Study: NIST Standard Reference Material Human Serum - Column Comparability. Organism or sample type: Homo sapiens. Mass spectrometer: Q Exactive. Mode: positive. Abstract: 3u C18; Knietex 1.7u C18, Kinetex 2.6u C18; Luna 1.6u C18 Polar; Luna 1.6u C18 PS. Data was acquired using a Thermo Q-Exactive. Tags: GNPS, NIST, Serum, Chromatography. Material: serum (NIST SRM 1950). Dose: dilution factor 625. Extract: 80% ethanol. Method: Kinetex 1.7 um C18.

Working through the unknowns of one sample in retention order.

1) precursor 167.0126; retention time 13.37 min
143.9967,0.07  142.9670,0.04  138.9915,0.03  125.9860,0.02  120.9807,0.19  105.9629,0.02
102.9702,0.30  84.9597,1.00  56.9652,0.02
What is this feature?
Reads as inorganic or metal-containing ion.

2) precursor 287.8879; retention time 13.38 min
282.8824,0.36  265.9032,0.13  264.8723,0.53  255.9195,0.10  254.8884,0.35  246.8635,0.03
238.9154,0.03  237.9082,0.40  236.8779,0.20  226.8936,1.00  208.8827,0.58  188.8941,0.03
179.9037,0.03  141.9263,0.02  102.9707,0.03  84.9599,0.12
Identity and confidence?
Reads as inorganic or metal-containing ion.

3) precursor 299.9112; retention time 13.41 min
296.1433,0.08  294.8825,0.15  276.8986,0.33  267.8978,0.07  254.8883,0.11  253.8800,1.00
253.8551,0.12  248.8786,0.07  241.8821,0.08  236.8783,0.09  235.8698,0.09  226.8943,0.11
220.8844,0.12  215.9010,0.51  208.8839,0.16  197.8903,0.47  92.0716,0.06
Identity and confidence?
Reads as inorganic or metal-containing ion.

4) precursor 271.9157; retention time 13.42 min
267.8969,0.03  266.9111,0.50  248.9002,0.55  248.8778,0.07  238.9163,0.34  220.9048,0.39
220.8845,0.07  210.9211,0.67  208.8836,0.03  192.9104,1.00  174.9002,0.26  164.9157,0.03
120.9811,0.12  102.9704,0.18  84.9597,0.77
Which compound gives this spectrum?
Reads as inorganic or metal-containing ion.

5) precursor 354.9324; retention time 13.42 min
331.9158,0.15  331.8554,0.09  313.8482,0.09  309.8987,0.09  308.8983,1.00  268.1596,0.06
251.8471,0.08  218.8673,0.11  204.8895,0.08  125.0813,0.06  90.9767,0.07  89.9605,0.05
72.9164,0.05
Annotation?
Reads as inorganic or metal-containing ion. A better scan would help confirm this.

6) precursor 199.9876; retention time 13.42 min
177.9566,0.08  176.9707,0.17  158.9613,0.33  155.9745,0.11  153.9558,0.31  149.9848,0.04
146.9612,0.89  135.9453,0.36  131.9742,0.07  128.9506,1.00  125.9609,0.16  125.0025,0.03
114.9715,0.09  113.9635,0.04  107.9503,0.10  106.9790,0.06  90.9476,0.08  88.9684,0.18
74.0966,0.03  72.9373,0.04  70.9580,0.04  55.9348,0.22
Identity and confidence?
Reads as inorganic or metal-containing ion.

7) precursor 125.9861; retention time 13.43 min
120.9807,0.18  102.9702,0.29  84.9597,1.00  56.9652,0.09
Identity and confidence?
Probably not a sample metabolite as such: calcium adduct ion, CaC3H4NO2+.

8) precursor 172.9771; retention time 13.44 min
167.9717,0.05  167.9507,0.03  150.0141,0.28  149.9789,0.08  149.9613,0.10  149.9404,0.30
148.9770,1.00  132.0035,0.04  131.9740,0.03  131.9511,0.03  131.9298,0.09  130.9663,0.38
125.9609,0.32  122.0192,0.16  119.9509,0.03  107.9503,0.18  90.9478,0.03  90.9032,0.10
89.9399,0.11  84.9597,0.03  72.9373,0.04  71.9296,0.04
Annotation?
Reads as inorganic or metal-containing ion.

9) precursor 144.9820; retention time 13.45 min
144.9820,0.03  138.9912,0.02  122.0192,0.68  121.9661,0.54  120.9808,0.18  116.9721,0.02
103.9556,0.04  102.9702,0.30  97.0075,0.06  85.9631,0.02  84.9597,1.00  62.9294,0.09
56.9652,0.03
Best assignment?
Reads as inorganic or metal-containing ion.

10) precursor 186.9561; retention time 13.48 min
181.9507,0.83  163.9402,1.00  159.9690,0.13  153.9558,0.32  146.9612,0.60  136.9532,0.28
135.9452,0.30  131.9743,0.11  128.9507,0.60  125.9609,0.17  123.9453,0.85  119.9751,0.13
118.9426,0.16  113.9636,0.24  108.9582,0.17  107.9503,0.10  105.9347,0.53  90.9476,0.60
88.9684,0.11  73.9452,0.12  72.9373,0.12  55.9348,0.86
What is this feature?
Reads as inorganic or metal-containing ion.

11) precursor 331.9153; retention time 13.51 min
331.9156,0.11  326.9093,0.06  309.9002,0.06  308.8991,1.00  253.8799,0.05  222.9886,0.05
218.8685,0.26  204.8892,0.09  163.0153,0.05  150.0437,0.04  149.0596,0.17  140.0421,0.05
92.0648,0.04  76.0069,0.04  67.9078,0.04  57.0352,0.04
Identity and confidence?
Reads as inorganic or metal-containing ion.

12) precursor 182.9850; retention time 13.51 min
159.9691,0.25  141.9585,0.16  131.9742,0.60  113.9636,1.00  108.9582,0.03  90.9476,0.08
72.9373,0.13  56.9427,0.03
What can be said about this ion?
Reads as inorganic or metal-containing ion.

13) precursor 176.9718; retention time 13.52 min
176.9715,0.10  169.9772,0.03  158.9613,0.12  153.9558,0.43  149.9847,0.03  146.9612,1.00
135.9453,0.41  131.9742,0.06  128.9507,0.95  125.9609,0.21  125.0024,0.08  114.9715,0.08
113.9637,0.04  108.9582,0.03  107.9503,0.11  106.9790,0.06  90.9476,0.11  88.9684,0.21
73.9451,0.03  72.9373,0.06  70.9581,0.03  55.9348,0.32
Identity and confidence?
Reads as inorganic or metal-containing ion.

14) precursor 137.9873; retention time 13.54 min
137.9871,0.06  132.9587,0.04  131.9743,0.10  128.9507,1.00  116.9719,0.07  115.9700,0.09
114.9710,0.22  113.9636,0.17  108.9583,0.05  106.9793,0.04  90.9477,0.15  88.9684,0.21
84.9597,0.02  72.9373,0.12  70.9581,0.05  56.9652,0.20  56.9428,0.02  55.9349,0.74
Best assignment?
Reads as inorganic or metal-containing ion.

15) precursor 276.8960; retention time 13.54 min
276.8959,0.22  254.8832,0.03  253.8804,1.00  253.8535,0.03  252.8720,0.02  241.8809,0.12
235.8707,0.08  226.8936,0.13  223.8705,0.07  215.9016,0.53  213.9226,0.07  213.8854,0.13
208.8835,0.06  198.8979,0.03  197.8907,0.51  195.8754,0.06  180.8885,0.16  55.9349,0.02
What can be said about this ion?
Reads as inorganic or metal-containing ion.

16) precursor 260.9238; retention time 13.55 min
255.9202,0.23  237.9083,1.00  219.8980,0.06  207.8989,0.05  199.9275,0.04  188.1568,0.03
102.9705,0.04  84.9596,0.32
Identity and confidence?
Reads as inorganic or metal-containing ion.

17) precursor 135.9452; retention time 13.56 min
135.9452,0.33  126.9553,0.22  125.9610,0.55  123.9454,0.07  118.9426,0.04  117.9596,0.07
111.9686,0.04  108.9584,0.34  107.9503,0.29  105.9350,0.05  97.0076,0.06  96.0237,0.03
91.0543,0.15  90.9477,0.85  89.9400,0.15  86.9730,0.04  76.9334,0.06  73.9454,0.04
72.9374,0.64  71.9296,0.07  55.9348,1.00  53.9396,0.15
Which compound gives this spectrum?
Reads as inorganic or metal-containing ion.

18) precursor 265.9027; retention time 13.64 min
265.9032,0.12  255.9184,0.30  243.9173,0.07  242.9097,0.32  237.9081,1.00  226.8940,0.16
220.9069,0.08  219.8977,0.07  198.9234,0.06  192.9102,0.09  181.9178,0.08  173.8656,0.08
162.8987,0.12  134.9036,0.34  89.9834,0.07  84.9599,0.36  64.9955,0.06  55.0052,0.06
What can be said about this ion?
Reads as inorganic or metal-containing ion.

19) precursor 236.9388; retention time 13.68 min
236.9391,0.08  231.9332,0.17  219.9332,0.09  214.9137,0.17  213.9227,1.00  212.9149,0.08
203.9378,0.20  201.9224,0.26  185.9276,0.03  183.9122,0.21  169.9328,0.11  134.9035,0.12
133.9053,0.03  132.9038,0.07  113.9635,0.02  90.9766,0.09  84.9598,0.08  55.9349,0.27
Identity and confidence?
Reads as inorganic or metal-containing ion.

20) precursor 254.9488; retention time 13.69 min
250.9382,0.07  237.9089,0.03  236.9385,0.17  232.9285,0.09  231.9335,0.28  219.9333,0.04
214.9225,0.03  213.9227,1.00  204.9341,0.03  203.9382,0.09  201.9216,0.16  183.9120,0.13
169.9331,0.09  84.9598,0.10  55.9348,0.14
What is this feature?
Reads as inorganic or metal-containing ion.

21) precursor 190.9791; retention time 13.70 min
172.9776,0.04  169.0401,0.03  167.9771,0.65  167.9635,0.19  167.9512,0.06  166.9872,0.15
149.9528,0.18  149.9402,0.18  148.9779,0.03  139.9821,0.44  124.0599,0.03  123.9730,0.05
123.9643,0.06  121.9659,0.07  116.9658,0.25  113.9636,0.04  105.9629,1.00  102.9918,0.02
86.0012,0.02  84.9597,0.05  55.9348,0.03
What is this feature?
Reads as inorganic or metal-containing ion.

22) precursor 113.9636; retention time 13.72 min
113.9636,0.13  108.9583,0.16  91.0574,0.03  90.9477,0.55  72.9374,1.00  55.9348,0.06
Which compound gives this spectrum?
Probably not a sample metabolite as such: iron adduct ion, FeC2H4NO+.
